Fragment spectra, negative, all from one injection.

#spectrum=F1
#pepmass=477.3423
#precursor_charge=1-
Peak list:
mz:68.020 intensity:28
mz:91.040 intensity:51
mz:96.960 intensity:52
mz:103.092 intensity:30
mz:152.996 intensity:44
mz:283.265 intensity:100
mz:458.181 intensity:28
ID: Fragments: 283.265 C18H35O2-, 91.040 C3H7O3-. C25H49O8-; most likely C24H48O6 as [M+HCOO]-. No structure assigned. Much of the strong signal is not assigned to this ion. Elutes at 379 s. CE 30.

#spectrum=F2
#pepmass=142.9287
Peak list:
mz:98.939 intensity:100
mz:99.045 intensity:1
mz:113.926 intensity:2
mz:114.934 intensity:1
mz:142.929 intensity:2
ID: Reads as inorganic or metal-containing ion. Elutes at 378 s. CE 30.

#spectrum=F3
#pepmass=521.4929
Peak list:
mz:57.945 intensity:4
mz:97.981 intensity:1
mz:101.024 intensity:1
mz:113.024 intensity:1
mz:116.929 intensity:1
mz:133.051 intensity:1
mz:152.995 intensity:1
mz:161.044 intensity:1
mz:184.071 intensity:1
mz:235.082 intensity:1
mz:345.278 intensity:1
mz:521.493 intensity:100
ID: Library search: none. No confident formula. Elutes at 379 s. CE 30.

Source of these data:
Organism or sample type: Mus musculus
Mass spectrometer: Thermo Orbitrap Exploris 120
Preparation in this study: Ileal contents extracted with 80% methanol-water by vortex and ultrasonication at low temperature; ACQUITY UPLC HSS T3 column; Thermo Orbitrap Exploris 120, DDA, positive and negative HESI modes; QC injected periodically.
Extract: 80% methanol-water
Time: 8 weeks
Strain: C57BL/6J
Treatment: sodium fluoride (gavage)
Dose: 12 mg/kg
Material: ileal contents
Dataset: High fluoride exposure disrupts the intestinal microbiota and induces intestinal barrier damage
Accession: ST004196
